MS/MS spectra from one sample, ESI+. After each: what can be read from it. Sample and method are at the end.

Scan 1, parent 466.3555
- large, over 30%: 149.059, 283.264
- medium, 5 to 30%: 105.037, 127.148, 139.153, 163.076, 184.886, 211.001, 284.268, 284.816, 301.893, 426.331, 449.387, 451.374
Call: Ion formula probably C27H48NO5+. A better scan would help confirm this. Elutes at 9.0 min.
Peak assignments: 127.148 = C9H19+ | 149.059 = C9H9O2+ | 163.076 = C10H11O2+ | 283.264 = C18H35O2+

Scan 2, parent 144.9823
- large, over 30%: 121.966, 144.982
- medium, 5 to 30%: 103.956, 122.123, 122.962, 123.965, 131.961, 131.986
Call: Likely inorganic or metal-containing ion. Elutes at 9.3 min.

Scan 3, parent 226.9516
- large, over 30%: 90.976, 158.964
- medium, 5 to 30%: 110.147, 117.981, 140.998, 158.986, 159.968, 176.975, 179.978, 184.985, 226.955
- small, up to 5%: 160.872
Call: Likely inorganic or metal-containing ion. Elutes at 9.6 min.

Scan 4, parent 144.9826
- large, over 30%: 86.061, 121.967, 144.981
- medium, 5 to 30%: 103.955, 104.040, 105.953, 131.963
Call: Likely iron adduct ion: FeC3H7NO2+. Elutes at 9.4 min.

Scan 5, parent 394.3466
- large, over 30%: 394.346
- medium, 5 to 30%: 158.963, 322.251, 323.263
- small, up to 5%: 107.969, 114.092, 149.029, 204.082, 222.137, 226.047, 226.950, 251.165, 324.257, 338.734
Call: Ion formula C28H44N+; adduct and structure open. A better scan would help confirm this. Elutes at 9.4 min.

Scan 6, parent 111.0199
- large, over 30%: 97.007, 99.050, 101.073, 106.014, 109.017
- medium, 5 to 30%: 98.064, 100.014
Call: Ion formula probably C2H8O3P+. A better scan would help confirm this. Much of the strong signal is not assigned to this ion. Elutes at 8.8 min.

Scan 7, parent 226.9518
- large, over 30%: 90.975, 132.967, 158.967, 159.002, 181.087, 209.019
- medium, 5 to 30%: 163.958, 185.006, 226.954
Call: Likely inorganic or metal-containing ion. A better scan would help confirm this. Elutes at 8.8 min.

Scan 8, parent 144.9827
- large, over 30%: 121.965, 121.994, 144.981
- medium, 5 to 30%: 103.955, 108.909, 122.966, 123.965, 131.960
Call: Likely iron adduct ion: FeC3H7NO2+. Elutes at 9.5 min.

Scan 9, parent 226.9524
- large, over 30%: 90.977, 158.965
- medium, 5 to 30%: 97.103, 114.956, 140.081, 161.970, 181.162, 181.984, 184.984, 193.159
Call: Likely inorganic or metal-containing ion. A better scan would help confirm this. Elutes at 9.1 min.

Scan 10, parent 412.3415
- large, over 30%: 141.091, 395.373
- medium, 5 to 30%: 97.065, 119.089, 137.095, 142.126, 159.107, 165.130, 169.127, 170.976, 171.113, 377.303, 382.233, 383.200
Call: Ion formula probably C24H46NO4+. A better scan would help confirm this. Much of the strong signal is not assigned to this ion. Elutes at 8.2 min.

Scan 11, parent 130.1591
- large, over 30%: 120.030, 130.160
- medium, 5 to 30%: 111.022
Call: Ion formula C8H20N+; adduct and structure open. A better scan would help confirm this. Elutes at 9.3 min.

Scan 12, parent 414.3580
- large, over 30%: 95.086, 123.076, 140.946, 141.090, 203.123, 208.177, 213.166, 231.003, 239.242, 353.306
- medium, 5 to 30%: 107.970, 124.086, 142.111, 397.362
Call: Ion formula probably C24H48NO4+. Much of the strong signal is not assigned to this ion. Elutes at 8.6 min.

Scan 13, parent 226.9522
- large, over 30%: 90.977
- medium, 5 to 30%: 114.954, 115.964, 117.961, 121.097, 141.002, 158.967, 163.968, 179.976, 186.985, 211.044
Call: Likely inorganic or metal-containing ion. Elutes at 9.1 min.

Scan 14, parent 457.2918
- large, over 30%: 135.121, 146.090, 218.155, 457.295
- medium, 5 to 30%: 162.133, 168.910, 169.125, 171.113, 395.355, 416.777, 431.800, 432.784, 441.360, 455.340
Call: Ion formula probably C26H42NaO5+. This ion alone may not settle the call. Much of the strong signal is not assigned to this ion. Elutes at 8.7 min.

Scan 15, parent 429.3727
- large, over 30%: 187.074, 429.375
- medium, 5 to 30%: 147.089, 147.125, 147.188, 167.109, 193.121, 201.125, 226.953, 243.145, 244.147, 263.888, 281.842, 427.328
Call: Ion formula probably C29H49O2+. Much of the strong signal is not assigned to this ion. Elutes at 8.9 min.

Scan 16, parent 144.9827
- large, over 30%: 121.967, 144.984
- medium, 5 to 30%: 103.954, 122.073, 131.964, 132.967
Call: Ion formula probably C5H2N2NaS+. A better scan would help confirm this. Much of the strong signal is not assigned to this ion. Elutes at 9.6 min.

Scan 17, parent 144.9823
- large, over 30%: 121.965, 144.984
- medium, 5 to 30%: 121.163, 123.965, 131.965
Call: Likely inorganic or metal-containing ion. Elutes at 9.4 min.

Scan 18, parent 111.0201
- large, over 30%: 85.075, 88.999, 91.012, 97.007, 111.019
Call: Ion formula probably C2H8O3P+. A better scan would help confirm this. Much of the strong signal is not assigned to this ion. Elutes at 9.4 min.

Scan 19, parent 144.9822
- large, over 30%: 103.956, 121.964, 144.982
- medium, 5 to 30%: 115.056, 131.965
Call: Ion formula probably C5H2N2NaS+. A better scan would help confirm this. Much of the strong signal is not assigned to this ion. Elutes at 9.2 min.

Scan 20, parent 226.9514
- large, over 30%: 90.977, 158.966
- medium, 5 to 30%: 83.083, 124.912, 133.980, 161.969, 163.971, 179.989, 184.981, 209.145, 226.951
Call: Likely salt cluster ion: C3H3O6Na4+. A better scan would help confirm this. Elutes at 9.4 min.

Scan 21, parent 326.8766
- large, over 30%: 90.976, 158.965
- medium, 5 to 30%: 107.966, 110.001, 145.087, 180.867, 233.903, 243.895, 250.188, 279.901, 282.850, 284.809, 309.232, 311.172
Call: Likely salt cluster ion: C2H4O4Cl2F3Na3K+. A better scan would help confirm this. Elutes at 9.4 min.

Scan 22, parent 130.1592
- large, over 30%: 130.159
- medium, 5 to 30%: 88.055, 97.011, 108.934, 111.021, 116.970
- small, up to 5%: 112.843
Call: Ion formula probably C8H20N+. Elutes at 9.4 min.

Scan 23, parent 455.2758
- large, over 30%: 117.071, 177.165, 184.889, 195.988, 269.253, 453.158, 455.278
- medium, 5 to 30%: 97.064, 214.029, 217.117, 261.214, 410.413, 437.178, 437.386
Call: Ion formula probably C26H40NaO5+. This ion alone may not settle the call. Elutes at 8.4 min.

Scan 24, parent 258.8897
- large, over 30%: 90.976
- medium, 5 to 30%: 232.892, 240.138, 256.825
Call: Likely inorganic or metal-containing ion. A better scan would help confirm this. Elutes at 9.5 min.

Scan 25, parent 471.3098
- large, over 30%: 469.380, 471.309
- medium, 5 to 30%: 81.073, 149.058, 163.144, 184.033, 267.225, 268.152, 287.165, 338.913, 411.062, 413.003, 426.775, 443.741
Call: Ion formula C27H44NaO5+; adduct and structure open. This ion alone may not settle the call. Elutes at 9.0 min.

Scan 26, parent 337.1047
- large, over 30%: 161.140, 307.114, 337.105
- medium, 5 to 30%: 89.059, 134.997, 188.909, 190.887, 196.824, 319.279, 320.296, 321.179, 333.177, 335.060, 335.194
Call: Low-mass fragments fit 161.140 C6H17N4O+, 89.059 C4H9O2+. Elutes at 9.3 min.

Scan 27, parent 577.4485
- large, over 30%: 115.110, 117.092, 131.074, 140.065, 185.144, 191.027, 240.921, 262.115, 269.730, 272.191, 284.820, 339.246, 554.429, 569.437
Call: Ion formula probably C35H61O6+. A better scan would help confirm this. Much of the strong signal is not assigned to this ion. Elutes at 8.9 min.

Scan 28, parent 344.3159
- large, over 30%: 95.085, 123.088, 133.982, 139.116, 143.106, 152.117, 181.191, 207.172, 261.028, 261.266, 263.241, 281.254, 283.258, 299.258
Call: Ion formula probably C20H42NO3+. A better scan would help confirm this. Much of the strong signal is not assigned to this ion. Elutes at 8.2 min.

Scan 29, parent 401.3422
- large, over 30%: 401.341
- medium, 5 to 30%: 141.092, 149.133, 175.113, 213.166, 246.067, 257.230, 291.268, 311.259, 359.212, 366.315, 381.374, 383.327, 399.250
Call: Ion formula C27H45O2+; adduct and structure open. Elutes at 8.4 min.

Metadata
Source: Homo sapiens
Instrument: maXis
Method: C18 positive ESI, maXis Q-TOF
Clinical group: healthy
Material: skin swab, Face
Treatment: personal products resumed
Time: week 8
Dataset: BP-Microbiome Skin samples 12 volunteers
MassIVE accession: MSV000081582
